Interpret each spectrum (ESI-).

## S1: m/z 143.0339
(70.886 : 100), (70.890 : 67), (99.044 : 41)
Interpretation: Reads as inorganic or metal-containing ion. A better scan would help confirm this. Confidence 0.78. The spectrum may be mixed. Observed at 1422 s. CE 21.5.

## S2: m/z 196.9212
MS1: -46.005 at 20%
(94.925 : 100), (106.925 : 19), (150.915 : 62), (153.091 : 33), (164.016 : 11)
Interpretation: Reads as inorganic or metal-containing ion. Confidence 0.80. Observed at 1423 s. CE 21.5.

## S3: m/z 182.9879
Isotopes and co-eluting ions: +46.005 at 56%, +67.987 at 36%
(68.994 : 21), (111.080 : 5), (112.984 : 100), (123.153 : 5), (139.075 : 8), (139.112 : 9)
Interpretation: Reads as inorganic or metal-containing ion. A better scan would help confirm this. Confidence 0.78. Observed at 1423 s. CE 21.5.

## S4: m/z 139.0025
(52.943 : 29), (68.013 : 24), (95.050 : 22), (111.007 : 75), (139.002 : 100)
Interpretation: Reads as inorganic or metal-containing ion. A better scan would help confirm this. Confidence 0.78. Observed at 1423 s. CE 21.5.

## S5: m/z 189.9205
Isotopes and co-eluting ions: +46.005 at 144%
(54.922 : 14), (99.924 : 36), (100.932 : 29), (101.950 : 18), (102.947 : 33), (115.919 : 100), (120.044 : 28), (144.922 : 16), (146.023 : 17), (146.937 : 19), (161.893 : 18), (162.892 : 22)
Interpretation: Reads as inorganic or metal-containing ion. Confidence 0.80. Observed at 1423 s. CE 21.5.

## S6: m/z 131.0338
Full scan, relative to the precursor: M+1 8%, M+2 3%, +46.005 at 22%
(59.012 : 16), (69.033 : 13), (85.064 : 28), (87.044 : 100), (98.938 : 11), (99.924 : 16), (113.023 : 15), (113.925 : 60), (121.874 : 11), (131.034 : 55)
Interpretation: Neutral losses: H2O to 113.023, CO2 to 87.044. No confident formula. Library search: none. Observed at 1423 s. CE 21.5.

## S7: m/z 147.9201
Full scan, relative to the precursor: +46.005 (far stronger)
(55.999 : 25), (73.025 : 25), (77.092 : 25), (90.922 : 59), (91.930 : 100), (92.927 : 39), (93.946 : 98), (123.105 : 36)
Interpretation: Reads as inorganic or metal-containing ion. Confidence 0.80. Observed at 1424 s. CE 21.5.

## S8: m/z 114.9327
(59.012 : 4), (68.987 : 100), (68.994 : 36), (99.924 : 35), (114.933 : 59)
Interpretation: Reads as inorganic or metal-containing ion. Confidence 0.80. The spectrum may be mixed. Observed at 1424 s. CE 21.5.

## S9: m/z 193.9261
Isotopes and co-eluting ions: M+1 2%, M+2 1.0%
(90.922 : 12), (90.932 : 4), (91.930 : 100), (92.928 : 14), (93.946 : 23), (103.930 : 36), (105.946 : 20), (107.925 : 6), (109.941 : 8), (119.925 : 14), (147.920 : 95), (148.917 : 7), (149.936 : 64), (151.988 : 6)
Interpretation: Reads as inorganic or metal-containing ion. Confidence 0.80. Observed at 1424 s. CE 21.5.

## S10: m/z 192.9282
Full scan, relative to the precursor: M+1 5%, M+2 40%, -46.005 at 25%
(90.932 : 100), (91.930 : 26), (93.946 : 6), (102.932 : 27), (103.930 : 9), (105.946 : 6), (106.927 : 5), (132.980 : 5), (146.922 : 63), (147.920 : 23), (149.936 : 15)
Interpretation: Reads as inorganic or metal-containing ion. Confidence 0.80. Observed at 1424 s. CE 21.5.

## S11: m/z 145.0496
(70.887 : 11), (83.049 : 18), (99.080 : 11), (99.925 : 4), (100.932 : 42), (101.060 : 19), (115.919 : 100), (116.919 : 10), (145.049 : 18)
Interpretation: Reads as inorganic or metal-containing ion. Confidence 0.80. The spectrum may be mixed. Observed at 1425 s. CE 21.5.

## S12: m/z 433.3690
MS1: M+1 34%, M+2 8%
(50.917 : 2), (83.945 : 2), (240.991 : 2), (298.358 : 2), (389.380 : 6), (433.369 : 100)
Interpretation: Best ion formula, uncertain: C28H49O3-. Observed at 1425 s. CE 21.5.

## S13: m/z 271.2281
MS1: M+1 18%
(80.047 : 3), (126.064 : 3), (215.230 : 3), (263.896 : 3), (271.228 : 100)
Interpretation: Best ion formula, uncertain: C16H31O3-. Observed at 1425 s. CE 21.5.

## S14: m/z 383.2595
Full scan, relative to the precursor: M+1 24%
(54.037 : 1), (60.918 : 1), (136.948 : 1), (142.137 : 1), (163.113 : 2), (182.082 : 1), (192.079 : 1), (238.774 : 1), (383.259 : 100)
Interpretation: Best ion formula, uncertain: C25H35O3-. Observed at 1425 s. CE 21.5.

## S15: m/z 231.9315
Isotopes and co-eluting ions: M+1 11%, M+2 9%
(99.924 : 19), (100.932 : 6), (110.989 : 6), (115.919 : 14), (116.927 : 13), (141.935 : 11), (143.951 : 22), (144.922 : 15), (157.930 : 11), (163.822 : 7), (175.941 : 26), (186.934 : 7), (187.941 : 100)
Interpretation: Reads as inorganic or metal-containing ion. Confidence 0.80. Observed at 1426 s. CE 21.5.

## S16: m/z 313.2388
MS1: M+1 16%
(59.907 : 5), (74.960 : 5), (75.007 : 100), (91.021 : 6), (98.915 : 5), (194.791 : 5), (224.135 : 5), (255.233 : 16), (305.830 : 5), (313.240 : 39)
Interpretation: Likely formula C18H34O4 ([M-H]-, ion C18H33O4-). Much of the strong signal is not assigned to this ion. Observed at 1426 s. CE 21.5.

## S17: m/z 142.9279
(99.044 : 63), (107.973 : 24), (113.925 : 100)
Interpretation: Reads as inorganic or metal-containing ion. A better scan would help confirm this. Confidence 0.78. The spectrum may be mixed. Observed at 1426 s. CE 21.5.

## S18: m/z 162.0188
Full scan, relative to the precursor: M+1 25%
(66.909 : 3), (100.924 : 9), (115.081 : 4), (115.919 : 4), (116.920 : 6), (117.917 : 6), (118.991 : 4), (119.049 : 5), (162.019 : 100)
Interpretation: Reads as inorganic or metal-containing ion. Confidence 0.80. Observed at 1426 s. CE 21.5.

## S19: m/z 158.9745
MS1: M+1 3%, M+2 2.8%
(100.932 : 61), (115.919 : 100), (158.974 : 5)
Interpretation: Reads as inorganic or metal-containing ion. Confidence 0.80. Observed at 1427 s. CE 21.5.

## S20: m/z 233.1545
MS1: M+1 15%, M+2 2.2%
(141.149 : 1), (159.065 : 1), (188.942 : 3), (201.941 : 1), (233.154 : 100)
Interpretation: Reads as inorganic or metal-containing ion. A better scan would help confirm this. Confidence 0.78. Observed at 1427 s. CE 21.5.

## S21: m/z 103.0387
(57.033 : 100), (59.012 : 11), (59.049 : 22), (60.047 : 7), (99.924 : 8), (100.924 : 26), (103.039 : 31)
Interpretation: Neutral losses: CO2 to 59.049, CH2O2 to 57.033. No confident formula. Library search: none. Observed at 1427 s. CE 21.5.

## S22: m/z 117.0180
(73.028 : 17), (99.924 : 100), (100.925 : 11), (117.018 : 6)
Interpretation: Reads as inorganic or metal-containing ion. Confidence 0.80. The spectrum may be mixed. Observed at 1427 s. CE 21.5.

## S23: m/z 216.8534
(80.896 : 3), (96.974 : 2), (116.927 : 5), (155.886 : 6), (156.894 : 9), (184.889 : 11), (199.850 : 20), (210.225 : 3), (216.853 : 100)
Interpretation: Reads as inorganic or metal-containing ion. Confidence 0.80. Observed at 1427 s. CE 21.5.

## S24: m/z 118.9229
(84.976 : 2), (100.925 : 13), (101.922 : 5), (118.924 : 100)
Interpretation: Reads as inorganic or metal-containing ion. A better scan would help confirm this. Confidence 0.78. The spectrum may be mixed. Observed at 1427 s. CE 21.5.

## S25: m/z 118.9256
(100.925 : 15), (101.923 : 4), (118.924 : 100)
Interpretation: Reads as inorganic or metal-containing ion. A better scan would help confirm this. Confidence 0.78. The spectrum may be mixed. Observed at 1427 s. CE 21.5.

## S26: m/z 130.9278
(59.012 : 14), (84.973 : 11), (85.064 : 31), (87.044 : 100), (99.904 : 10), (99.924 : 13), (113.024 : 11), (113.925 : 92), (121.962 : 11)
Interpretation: Reads as inorganic or metal-containing ion. Confidence 0.80. The spectrum may be mixed. Observed at 1428 s. CE 21.5.

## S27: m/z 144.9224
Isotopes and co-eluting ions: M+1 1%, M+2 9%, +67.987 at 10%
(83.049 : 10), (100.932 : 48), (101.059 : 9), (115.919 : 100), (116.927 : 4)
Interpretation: Reads as inorganic or metal-containing ion. Confidence 0.80. Observed at 1428 s. CE 21.5.

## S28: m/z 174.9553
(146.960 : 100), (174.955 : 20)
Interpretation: Reads as inorganic or metal-containing ion. A better scan would help confirm this. Confidence 0.78. Observed at 1428 s. CE 21.5.

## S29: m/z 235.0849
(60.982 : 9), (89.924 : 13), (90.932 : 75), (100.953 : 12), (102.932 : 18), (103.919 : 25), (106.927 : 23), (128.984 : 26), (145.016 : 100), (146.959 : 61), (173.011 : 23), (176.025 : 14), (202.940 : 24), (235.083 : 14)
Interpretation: Reads as inorganic or metal-containing ion. A better scan would help confirm this. Confidence 0.78. Observed at 1429 s. CE 21.5.

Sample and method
Organism: Solanum lycopersicum
Mass spectrometer: Thermo Q Exactive Plus Orbitrap
Preparation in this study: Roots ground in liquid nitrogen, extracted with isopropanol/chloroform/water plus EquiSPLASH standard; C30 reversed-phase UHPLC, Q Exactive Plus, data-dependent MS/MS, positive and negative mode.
Material: roots
Method: C30 reversed phase, negative mode
Treatment: hypoxia (48 h waterlogging)
Extract: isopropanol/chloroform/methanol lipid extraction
Strain: Moneymaker
Study: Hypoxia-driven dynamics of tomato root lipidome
